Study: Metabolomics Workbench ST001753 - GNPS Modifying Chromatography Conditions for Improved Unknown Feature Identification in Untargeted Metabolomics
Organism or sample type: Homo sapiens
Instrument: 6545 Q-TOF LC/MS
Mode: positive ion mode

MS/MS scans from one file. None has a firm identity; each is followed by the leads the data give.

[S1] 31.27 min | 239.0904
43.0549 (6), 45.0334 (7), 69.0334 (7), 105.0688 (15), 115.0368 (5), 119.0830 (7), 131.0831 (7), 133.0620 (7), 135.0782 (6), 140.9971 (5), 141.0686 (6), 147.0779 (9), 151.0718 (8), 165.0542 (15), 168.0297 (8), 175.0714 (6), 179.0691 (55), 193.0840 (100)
Likely formula C12H14O5 ([M+H]+, ion C12H15O5+).
Possible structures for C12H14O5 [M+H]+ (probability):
- 3-carboxy-4-methyl-5-propylene-2-furanpropanoic acid, CC=Cc1oc(CCC(=O)O)c(C(=O)O)c1C (0.40)
- 3,4-dimethyl-5-carboxyethyl-2-furanacrylic acid, Cc1c(C=CC(=O)O)oc(CCC(=O)O)c1C (0.05)
- other (0.55)
Peak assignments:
- 43.0549 = C3H7+
- 45.0334 = C2H5O+
- 69.0334 = C4H5O+
- 105.0688 = C8H9+
- 141.0686 = C11H9+ loss of CH6O5
- 165.0542 = C9H9O3+ loss of C3H6O2
- 179.0691 = C10H11O3+ loss of C2H4O2
- 193.0840 = C11H13O3+ loss of CH2O2

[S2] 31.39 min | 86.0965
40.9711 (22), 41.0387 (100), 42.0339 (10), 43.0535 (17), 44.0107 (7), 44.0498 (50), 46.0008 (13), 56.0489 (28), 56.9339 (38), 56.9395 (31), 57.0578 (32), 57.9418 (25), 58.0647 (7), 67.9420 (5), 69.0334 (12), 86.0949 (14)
Tentative composition C5H12N+. The call may need more than this one scan.
Peak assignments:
- 41.0387 = C3H5+ loss of C2H7N
- 42.0339 = C2H4N+ loss of C3H8
- 43.0535 = C3H7+ loss of C2H5N
- 44.0498 = C2H6N+ loss of C3H6
- 56.0489 = C3H6N+ loss of C2H6
- 58.0647 = C3H8N+ loss of C2H4

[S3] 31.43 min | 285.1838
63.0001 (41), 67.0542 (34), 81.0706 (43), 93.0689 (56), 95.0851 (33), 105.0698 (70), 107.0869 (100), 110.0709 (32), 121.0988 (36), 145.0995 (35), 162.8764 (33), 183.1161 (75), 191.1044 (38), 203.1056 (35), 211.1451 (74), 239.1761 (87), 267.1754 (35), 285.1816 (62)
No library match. No formula scored well. Fragments with one fitting formula: 105.0698 C8H9+, 95.0851 C7H11+, 81.0706 C6H9+, 67.0542 C5H7+.

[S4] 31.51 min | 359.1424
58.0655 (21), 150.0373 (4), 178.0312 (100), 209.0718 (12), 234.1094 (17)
Likely formula C19H22N2O3S ([M+H]+, ion C19H23N2O3S+).
Possible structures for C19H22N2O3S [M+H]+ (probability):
- CNCCN1C(=O)C(O)C(c2ccc(OC)cc2)Sc2ccccc21 (0.50)
- Deacetyl-O-demethyldiltiazem, CN(C)CCN1C(=O)C(O)C(c2ccc(O)cc2)Sc2ccccc21 (0.24)
- other (0.26)
Peak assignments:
- 58.0655 = C3H8N+
- 150.0373 = C8H8NS+
- 178.0312 = C9H8NOS+
- 209.0718 = C13H9N2O+

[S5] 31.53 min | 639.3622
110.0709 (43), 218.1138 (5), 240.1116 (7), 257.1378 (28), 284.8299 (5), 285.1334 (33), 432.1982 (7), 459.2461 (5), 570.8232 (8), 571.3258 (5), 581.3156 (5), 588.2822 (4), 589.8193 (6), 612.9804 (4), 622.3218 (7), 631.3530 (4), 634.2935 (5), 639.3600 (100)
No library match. No formula scored well.

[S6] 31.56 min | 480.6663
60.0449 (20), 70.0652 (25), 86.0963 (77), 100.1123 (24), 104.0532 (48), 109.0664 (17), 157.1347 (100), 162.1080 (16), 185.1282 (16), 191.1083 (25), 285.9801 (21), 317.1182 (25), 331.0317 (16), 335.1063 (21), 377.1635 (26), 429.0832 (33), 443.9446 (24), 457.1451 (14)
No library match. No formula scored well. Fragments with one fitting formula: 100.1123 C6H14N+, 86.0963 C5H12N+, 70.0652 C4H8N+, 60.0449 C2H6NO+.

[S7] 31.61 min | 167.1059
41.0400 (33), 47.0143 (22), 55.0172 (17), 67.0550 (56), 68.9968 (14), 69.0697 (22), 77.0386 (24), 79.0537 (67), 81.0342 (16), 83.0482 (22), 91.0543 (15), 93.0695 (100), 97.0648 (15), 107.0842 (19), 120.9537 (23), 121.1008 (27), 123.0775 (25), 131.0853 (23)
Likely formula C10H14O2 ([M+H]+, ion C10H15O2+).
Peak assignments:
- 55.0172 = C3H3O+
- 67.0550 = C5H7+
- 68.9968 = C3HO2+ loss of C7H14
- 69.0697 = C5H9+ loss of C5H6O2
- 77.0386 = C6H5+ loss of C4H10O2
- 79.0537 = C6H7+ loss of C4H8O2
- 81.0342 = C5H5O+ loss of C5H10O
- 83.0482 = C5H7O+ loss of C5H8O
- 91.0543 = C7H7+ loss of C3H8O2
- 93.0695 = C7H9+ loss of C3H6O2
- 97.0648 = C6H9O+ loss of C4H6O
- 107.0842 = C8H11+ loss of C2H4O2
- 121.1008 = C9H13+ loss of CH2O2
- 131.0853 = C10H11+ loss of 2 H2O

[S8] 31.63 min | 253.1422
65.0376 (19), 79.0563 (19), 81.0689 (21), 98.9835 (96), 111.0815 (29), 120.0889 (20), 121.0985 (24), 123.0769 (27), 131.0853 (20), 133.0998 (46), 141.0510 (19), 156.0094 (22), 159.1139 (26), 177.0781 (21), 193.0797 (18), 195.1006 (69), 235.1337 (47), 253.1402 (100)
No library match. No formula scored well. Precursor loses C5H8O4 to 121.0985. Fragments with one fitting formula: 131.0853 C10H11+.
